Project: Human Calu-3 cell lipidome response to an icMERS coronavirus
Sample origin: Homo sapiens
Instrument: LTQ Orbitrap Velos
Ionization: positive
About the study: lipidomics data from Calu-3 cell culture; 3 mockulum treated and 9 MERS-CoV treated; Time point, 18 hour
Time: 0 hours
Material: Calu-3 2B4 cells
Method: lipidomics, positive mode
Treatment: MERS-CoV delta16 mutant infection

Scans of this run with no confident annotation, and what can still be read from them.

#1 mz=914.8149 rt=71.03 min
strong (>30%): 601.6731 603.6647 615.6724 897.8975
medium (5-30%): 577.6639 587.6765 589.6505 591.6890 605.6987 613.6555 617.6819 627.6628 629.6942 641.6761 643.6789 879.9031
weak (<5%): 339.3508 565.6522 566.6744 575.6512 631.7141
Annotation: Ion formula probably C58H108NO6+.

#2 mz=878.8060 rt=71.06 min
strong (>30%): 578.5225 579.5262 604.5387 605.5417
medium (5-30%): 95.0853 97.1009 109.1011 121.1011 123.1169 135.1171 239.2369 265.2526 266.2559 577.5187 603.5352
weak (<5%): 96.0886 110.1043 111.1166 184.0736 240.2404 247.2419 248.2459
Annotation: Small ions: 135.1171 C10H15+, 123.1169 C9H15+, 121.1011 C9H13+, 109.1011 C8H13+, 97.1009 C7H13+, 95.0853 C7H11+. No formula scored well. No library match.

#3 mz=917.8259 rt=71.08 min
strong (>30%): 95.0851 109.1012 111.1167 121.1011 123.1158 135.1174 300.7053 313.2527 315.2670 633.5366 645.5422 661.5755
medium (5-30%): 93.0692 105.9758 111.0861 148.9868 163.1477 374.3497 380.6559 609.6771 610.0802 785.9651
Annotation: Ion formula probably C57H109N2O6+. A better scan would help confirm this.
Fragment ions: 661.5755 C42H77O5+; 645.5422 C41H73O5+; 315.2670 C22H35O+; 313.2527 C22H33O+; 163.1477 C12H19+; 135.1174 C10H15+; 123.1158 C9H15+; 121.1011 C9H13+; 111.1167 C8H15+; 109.1012 C8H13+; 95.0851 C7H11+; 93.0692 C7H9+
Possible structures for C57H105NO6 [M+NH4]+ (probability): 0.14 [3-amino-2,3-di(octadec-9-enoyloxy)propyl] octadec-9-enoate, CCCCCCCCC=CCCCCCCCC(=O)OCC(OC(=O)CCCCCCCC=CCCCCCCCC)C(N)OC(=O)CCCCCCCC=CCCCCCCCC; 0.86 not listed

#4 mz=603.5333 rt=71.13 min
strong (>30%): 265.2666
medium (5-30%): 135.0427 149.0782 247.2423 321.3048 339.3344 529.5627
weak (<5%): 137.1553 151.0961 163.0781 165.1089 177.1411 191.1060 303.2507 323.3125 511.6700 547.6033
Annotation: Ion formula probably C39H71O4+. Much of the strong signal is not assigned to this ion.

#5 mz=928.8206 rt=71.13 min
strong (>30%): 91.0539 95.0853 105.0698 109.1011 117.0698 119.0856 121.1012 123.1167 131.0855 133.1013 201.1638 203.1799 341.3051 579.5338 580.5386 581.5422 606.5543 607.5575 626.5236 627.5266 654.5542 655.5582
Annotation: The ion is C59H108NO6+. The selected precursor is its M+2 isotope peak.

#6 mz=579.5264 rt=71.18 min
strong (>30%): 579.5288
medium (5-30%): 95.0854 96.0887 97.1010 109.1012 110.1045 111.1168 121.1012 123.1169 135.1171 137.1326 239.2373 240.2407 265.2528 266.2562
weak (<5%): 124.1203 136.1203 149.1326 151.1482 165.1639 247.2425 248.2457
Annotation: Small ions: 165.1639 C12H21+, 151.1482 C11H19+, 149.1326 C11H17+, 137.1326 C10H17+, 135.1171 C10H15+, 123.1169 C9H15+, 121.1012 C9H13+, 111.1168 C8H15+, 109.1012 C8H13+, 97.1010 C7H13+, 95.0854 C7H11+. No formula scored well. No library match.

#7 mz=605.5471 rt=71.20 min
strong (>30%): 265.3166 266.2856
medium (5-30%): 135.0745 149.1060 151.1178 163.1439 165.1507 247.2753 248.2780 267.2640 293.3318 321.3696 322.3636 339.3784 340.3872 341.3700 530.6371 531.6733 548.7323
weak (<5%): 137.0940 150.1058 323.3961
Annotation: The ion is C39H73O4+. A better scan would help confirm this.

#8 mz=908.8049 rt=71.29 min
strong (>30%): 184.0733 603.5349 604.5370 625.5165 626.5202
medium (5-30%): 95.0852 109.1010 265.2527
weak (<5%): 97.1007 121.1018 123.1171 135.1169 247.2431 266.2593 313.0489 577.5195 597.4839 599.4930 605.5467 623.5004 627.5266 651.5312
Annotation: Small ions: 109.1010 C8H13+, 95.0852 C7H11+. No formula scored well. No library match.

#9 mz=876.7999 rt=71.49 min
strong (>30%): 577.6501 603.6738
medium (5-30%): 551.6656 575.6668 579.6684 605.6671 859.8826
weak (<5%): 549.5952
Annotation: Ion formula probably C55H106NO6+.

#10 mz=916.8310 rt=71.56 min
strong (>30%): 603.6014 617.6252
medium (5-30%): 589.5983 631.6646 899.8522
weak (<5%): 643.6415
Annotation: Ion formula probably C58H110NO6+.
Fragment ions: 617.6252 C42H81O2+

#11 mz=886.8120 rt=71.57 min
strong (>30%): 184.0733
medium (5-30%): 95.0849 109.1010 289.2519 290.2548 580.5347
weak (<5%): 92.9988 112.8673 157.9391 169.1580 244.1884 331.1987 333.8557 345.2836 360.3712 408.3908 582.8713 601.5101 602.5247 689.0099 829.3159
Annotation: Small ions: 109.1010 C8H13+, 95.0849 C7H11+. No formula scored well. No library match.

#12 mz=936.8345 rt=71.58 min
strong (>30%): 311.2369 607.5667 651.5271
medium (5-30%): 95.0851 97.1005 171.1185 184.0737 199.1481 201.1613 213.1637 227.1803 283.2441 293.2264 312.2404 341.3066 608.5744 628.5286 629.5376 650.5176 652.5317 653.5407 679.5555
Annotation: Ion formula probably C61H110NO5+. A better scan would help confirm this.
Fragment ions: 652.5317 C42H70NO4+; 629.5376 C40H71NO4+•; 628.5286 C40H70NO4+; 608.5744 C42H74NO+; 607.5667 C39H75O4+; 341.3066 C24H39N+•; 311.2369 C22H31O+; 293.2264 C22H29+; 227.1803 C17H23+; 213.1637 C16H21+; 199.1481 C15H19+; 184.0737 C9H12O4+•; 97.1005 C7H13+; 95.0851 C7H11+

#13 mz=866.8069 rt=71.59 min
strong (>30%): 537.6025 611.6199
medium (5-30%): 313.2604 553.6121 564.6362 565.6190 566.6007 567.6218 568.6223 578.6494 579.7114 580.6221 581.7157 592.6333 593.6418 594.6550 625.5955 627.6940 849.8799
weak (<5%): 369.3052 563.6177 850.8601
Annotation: Ion formula probably C54H106NO6+. The selected precursor is its M+2 isotope peak.

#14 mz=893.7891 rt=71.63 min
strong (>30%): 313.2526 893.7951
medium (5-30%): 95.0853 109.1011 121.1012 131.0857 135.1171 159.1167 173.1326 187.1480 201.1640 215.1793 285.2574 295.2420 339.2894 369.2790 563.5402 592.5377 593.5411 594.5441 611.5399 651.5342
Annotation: Small ions: 173.1326 C13H17+, 159.1167 C12H15+, 135.1171 C10H15+, 131.0857 C10H11+, 121.1012 C9H13+, 109.1011 C8H13+, 95.0853 C7H11+. No formula scored well. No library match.

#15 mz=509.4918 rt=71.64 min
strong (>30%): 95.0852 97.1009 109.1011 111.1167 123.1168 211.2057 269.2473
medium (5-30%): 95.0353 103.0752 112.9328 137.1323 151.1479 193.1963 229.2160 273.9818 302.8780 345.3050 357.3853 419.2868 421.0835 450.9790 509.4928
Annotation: Ion formula probably C33H65O3+.
Fragment ions: 509.4928 C33H65O3+ precursor; 269.2473 C17H33O2+; 229.2160 C14H29O2+; 211.2057 C14H27O+; 151.1479 C11H19+; 137.1323 C10H17+; 123.1168 C9H15+; 111.1167 C8H15+; 109.1011 C8H13+; 103.0752 C5H11O2+; 97.1009 C7H13+; 95.0852 C7H11+

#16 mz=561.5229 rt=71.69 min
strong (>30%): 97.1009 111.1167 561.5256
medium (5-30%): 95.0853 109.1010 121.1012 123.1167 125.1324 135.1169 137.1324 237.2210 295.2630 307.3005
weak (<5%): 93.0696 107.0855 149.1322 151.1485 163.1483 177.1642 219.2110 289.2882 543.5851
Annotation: Ranked ion formulas (unconfirmed): C37H69O3+ 0.89. Assuming C37H69O3+: peaks explained: 307.3005 C21H39O+, 295.2630 C19H35O2+, 289.2882 C21H37+, 237.2210 C16H29O+, 219.2110 C16H27+, 163.1483 C12H19+, 149.1322 C11H17+, 137.1324 C10H17+, 135.1169 C10H15+, 125.1324 C9H17+, 123.1167 C9H15+, 121.1012 C9H13+, 111.1167 C8H15+, 109.1010 C8H13+, 107.0855 C8H11+, 97.1009 C7H13+, 95.0853 C7H11+. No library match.

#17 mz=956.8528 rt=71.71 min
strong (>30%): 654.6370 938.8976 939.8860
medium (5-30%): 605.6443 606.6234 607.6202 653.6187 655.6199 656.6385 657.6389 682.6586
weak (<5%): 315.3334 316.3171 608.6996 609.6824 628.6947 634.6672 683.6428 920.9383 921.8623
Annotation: Ion formula probably C61H112NO6+. The selected precursor is its M+2 isotope peak.

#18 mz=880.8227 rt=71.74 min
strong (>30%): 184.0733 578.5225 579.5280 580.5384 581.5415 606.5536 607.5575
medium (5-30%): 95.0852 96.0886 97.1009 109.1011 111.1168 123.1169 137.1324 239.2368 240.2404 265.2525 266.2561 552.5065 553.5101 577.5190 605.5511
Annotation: Small ions: 137.1324 C10H17+, 123.1169 C9H15+, 111.1168 C8H15+, 109.1011 C8H13+, 97.1009 C7H13+, 95.0852 C7H11+. No formula scored well. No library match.

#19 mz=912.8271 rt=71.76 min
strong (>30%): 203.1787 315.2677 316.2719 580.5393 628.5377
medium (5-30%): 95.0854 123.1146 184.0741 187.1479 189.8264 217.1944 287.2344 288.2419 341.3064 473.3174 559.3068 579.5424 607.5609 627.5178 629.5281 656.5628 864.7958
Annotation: Small ions: 95.0854 C7H11+. No formula scored well. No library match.

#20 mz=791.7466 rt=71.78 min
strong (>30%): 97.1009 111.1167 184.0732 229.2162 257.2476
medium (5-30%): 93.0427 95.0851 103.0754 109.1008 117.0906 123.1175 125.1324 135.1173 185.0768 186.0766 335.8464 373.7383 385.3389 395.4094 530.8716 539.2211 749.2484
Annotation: Small ions: 135.1173 C10H15+, 125.1324 C9H17+, 111.1167 C8H15+, 109.1008 C8H13+, 103.0754 C5H11O2+, 97.1009 C7H13+, 95.0851 C7H11+. No formula scored well. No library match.

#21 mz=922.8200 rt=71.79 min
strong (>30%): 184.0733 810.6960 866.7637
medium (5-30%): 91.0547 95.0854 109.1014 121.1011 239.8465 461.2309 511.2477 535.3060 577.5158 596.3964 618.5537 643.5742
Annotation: Small ions: 121.1011 C9H13+, 109.1014 C8H13+, 95.0854 C7H11+, 91.0547 C7H7+. No formula scored well. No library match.

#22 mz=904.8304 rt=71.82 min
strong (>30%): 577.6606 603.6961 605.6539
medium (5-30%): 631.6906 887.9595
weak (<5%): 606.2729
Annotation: The ion is C57H110NO6+. A better scan would help confirm this.
